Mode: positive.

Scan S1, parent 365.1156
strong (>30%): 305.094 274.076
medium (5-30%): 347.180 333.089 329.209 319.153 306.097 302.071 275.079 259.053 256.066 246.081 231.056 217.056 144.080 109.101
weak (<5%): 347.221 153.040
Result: Neutral losses: CH4O to 333.089, C2H4O2 to 305.094. Candidate ion formulas, none certain: C17H21N2O5S+ 0.51. If right, neutral C17H20N2O5S, [M+H]+. If C17H21N2O5S+: fragment formulas: 333.089 C16H17N2O4S+, 305.094 C15H17N2O3S+, 259.053 C13H11N2O2S+, 144.080 C10H10N+, 109.101 C8H13+. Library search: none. Eluted at 3.8 min.

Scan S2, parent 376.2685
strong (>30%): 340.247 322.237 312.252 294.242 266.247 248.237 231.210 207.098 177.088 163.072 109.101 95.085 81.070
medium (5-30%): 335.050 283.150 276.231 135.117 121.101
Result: Ion C19H38NO6+, likely [M+H]+ of C19H37NO6; structure open. Eluted at 4.3 min.
Assigned peaks: 81.070 C6H9+; 95.085 C7H11+; 109.101 C8H13+; 135.117 C10H15+; 231.210 C17H27+; 248.237 C17H30N+; 266.247 C17H32NO+; 276.231 C18H30NO+; 294.242 C18H32NO2+ (CH6O4 lost); 312.252 C18H34NO3+ (CH2O2 + H2O lost); 322.237 C19H32NO3+ (3 H2O lost); 340.247 C19H34NO4+ (2 H2O lost)

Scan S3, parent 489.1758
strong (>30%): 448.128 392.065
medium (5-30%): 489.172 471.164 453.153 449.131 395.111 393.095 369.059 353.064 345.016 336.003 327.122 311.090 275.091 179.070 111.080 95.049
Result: Neutral losses: H2O to 471.164. Low-mass fragments fit 111.080 C7H11O+, 95.049 C6H7O+. Formula: undetermined. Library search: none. Eluted at 4.3 min.

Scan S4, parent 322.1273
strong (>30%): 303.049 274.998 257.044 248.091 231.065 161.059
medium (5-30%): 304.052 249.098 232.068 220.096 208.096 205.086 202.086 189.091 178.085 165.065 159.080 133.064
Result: Best ion formula, uncertain: C16H20NO6+. Eluted at 3.5 min.
Assigned peaks: 133.064 C9H9O+; 159.080 C11H11O+; 161.059 C10H9O2+; 178.085 C10H12NO2+; 189.091 C12H13O2+; 202.086 C12H12NO2+; 208.096 C11H14NO3+; 220.096 C12H14NO3+; 231.065 C13H11O4+ (C3H9NO2 lost); 248.091 C13H14NO4+ (C3H6O2 lost); 249.098 C13H15NO4+•

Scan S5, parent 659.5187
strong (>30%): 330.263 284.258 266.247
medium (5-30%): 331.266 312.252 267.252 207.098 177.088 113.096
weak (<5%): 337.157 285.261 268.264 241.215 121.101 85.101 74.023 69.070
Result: Best ion formula, uncertain: C36H71N2O8+. Eluted at 5.0 min.
Assigned peaks: 113.096 C7H13O+; 266.247 C17H32NO+; 284.258 C17H34NO2+; 312.252 C18H34NO3+; 330.263 C18H36NO4+

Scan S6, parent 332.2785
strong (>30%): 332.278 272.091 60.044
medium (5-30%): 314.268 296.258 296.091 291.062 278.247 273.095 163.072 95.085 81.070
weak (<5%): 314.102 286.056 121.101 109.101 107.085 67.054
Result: Ion C18H38NO4+, likely [M+H]+ of C18H37NO4; structure open. Eluted at 4.3 min.

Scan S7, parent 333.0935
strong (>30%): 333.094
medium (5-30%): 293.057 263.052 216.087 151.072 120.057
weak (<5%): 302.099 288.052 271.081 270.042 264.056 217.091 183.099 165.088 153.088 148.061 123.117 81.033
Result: Best ion formula, uncertain: C15H18NaO7+. Eluted at 2.9 min.
Assigned peaks: 81.033 C5H5O+; 120.057 C8H8O+•; 123.117 C9H15+; 151.072 C7H12NaO2+; 153.088 C7H14NaO2+; 165.088 C8H14NaO2+; 263.052 C11H12NaO6+ (C4H6O lost); 271.081 C12H15O7+ (C3H3Na lost); 333.094 precursor

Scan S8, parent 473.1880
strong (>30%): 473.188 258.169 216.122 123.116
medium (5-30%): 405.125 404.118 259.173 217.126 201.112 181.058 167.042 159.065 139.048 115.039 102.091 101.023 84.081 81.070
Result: Neutral losses: C5H8 to 405.125. Low-mass fragments fit 159.065 C7H11O4+, 123.116 C9H15+, 115.039 C5H7O3+, 102.091 C5H12NO+, 101.023 C4H5O3+, 84.081 C5H10N+, 81.070 C6H9+. Candidate ion formulas, none certain: C22H30N2NaO8+ 0.21. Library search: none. Eluted at 4.5 min.

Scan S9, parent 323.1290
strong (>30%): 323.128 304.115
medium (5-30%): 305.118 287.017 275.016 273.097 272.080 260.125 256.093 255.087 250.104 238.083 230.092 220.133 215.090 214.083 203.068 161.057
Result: Formula: undetermined. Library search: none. Eluted at 1.2 min.

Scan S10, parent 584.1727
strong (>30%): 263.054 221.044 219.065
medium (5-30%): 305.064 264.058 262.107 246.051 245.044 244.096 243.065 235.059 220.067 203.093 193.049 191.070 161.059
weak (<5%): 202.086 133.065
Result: Best ion formula, uncertain: C29H30NO12+. Eluted at 4.0 min.
Assigned peaks: 133.065 C9H9O+; 161.059 C10H9O2+; 191.070 C11H11O3+; 193.049 C10H9O4+; 202.086 C12H12NO2+; 219.065 C12H11O4+; 221.044 C11H9O5+; 235.059 C12H11O5+; 243.065 C14H11O4+; 244.096 C14H14NO3+; 245.044 C13H9O5+; 262.107 C14H16NO4+; 263.054 C13H11O6+; 305.064 C15H13O7+

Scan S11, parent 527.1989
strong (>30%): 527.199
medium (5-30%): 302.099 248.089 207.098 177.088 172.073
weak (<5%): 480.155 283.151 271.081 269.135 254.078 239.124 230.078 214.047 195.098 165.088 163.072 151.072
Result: Candidate ion formulas, none certain: C25H32N2NaO9+ 0.09. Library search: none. Eluted at 3.8 min.

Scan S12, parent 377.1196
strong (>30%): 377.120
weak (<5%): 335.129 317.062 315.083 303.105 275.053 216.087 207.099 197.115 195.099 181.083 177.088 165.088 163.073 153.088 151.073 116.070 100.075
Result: Low-mass fragments fit 116.070 C5H10NO2+, 100.075 C5H10NO+. Formula: undetermined. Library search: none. Eluted at 2.9 min.

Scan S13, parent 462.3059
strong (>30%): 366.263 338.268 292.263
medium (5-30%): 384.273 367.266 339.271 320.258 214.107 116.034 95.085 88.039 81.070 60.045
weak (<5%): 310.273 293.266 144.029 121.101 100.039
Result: Low-mass fragments fit 116.034 C4H6NO3+, 95.085 C7H11+, 88.039 C3H6NO2+, 81.070 C6H9+, 60.045 C2H6NO+. Candidate ion formulas, none certain: C23H44NO8+ 0.10. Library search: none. Eluted at 5.3 min.

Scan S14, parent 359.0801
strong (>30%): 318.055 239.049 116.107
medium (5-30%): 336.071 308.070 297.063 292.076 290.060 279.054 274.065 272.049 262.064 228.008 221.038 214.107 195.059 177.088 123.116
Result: Low-mass fragments fit 123.116 C9H15+, 116.107 C6H14NO+. Formula: undetermined. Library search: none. Eluted at 2.1 min.

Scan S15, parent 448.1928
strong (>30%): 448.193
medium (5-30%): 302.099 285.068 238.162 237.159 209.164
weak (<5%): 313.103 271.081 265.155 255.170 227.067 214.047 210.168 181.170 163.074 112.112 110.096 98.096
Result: Low-mass fragments fit 110.096 C7H12N+, 98.096 C6H12N+. Formula: undetermined. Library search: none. Eluted at 3.6 min.

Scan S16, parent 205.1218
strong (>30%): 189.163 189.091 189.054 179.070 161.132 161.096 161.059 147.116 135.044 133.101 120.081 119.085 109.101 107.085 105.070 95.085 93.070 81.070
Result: Neutral losses: CO2 to 161.132. Low-mass fragments fit 161.132 C12H17+, 147.116 C11H15+, 133.101 C10H13+, 119.085 C9H11+, 109.101 C8H13+, 107.085 C8H11+, 105.070 C8H9+, 95.085 C7H11+, 93.070 C7H9+, 81.070 C6H9+. Formula: undetermined. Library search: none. Eluted at 0.2 min.

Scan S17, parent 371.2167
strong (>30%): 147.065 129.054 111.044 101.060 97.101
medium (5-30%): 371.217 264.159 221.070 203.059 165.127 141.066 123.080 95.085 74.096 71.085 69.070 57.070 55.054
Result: Best ion formula, uncertain: C18H31N2O6+. This ion alone may not settle the call. Eluted at 1.9 min.
Assigned peaks: 55.054 C4H7+; 57.070 C4H9+; 69.070 C5H9+; 71.085 C5H11+; 74.096 C4H12N+; 95.085 C7H11+; 97.101 C7H13+; 101.060 C5H9O2+; 111.044 C6H7O2+; 123.080 C8H11O+; 129.054 C6H9O3+; 141.066 C6H9N2O2+; 147.065 C6H11O4+; 165.127 C11H17O+; 264.159 C15H22NO3+; 371.217 precursor

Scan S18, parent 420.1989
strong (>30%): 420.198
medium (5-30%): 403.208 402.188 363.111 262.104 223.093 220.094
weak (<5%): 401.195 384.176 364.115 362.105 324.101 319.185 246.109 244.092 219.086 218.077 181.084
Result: Ion C20H31NNaO7+, likely [M+Na]+ of C20H31NO7; structure open. Eluted at 3.9 min.
Assigned peaks: 181.084 C8H14NaO3+; 218.077 C10H13NNaO3+; 219.086 C9H15O6+; 220.094 C10H15NNaO3+; 223.093 C10H16NaO4+; 246.109 C12H17NNaO3+; 262.104 C12H17NNaO4+; 402.188 C20H29NNaO6+ (H2O lost); 420.198 precursor

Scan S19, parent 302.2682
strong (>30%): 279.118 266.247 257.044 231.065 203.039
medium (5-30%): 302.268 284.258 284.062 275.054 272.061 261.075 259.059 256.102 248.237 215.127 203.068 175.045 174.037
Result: Best ion formula, uncertain: C17H36NO3+. Much of the strong signal is not assigned to this ion. Eluted at 3.9 min.

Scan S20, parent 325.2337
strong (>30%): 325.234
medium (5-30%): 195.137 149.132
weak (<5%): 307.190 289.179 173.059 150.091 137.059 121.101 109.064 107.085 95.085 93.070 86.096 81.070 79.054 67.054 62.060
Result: Low-mass fragments fit 109.064 C7H9O+, 107.085 C8H11+, 95.085 C7H11+, 93.070 C7H9+, 86.096 C5H12N+, 81.070 C6H9+, 79.054 C6H7+, 67.054 C5H7+, 62.060 C2H8NO+. Formula: undetermined. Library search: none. Eluted at 4.4 min.

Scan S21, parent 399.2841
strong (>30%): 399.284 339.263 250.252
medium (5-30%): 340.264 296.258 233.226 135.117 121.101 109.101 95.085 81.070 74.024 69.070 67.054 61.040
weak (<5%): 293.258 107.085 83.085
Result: Best ion formula, uncertain: C21H39N2O5+. Eluted at 5.9 min.
Assigned peaks: 67.054 C5H7+; 69.070 C5H9+; 74.024 C2H4NO2+; 81.070 C6H9+; 83.085 C6H11+; 95.085 C7H11+; 107.085 C8H11+; 109.101 C8H13+; 135.117 C10H15+; 233.226 C17H29+; 250.252 C17H32N+; 293.258 C18H33N2O+; 296.258 C18H34NO2+; 339.263 C19H35N2O3+ (C2H4O2 lost); 399.284 precursor

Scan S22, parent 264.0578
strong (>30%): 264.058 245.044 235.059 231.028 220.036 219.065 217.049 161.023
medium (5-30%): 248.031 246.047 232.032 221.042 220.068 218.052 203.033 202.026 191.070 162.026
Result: Ion C13H11O6+, likely [M+H]+ of C13H10O6; structure open. What was isolated is the M+1 isotope of that ion. Eluted at 3.6 min.

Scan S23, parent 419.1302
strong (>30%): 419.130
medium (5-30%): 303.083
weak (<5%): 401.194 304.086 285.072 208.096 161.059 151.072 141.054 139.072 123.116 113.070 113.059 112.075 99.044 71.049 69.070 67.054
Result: Best ion formula, uncertain: C19H24NaO9+. This ion alone may not settle the call. Eluted at 3.4 min.
Assigned peaks: 67.054 C5H7+; 69.070 C5H9+; 71.049 C4H7O+; 99.044 C5H7O2+; 113.059 C6H9O2+; 123.116 C9H15+; 139.072 C6H12NaO2+; 141.054 C7H9O3+; 151.072 C7H12NaO2+; 161.059 C10H9O2+; 285.072 C14H14NaO5+; 303.083 C14H16NaO6+; 419.130 precursor

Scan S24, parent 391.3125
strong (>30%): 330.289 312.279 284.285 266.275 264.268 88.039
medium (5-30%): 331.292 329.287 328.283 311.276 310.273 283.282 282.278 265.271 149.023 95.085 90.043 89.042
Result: Low-mass fragments fit 95.085 C7H11+, 88.039 C3H6NO2+. Formula: undetermined. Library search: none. Eluted at 5.7 min.

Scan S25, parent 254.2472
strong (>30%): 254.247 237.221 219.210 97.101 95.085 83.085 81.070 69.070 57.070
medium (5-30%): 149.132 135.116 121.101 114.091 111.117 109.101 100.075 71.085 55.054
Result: Ion C16H32NO+, likely [M+H]+ of C16H31NO; structure open. Class: Fatty Acyls. Eluted at 5.8 min.
Assigned peaks: 55.054 C4H7+; 57.070 C4H9+; 69.070 C5H9+; 71.085 C5H11+; 81.070 C6H9+; 83.085 C6H11+; 95.085 C7H11+; 97.101 C7H13+; 100.075 C5H10NO+; 109.101 C8H13+; 111.117 C8H15+; 114.091 C6H12NO+; 135.116 C10H15+; 219.210 C16H27+ (H2O + NH3 lost); 237.221 C16H29O+ (NH3 lost); 254.247 precursor

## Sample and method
Sample origin: Alternaria
Mass spectrometer: Q Exactive
Sample: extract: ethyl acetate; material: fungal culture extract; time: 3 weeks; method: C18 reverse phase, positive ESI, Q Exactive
Study: Chemical and Genetic Fungal Diversity
Tags: LCMS, ALTERNARIA
